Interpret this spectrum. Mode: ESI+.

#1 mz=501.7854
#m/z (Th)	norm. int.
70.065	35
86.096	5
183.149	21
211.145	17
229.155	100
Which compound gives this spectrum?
Fragments with one fitting formula: 86.096 C5H12N+, 70.065 C4H8N+. No confident formula. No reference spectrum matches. RT = 7.5 min

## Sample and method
Acquired on: impact II
Treatment: vehicle (DMSO)
Extract: C18 solid-phase extraction
Medium: LB
Time: 24 h
Run type: medium control
Data set: Burkholderia trimethoprim SCFM2vsLB
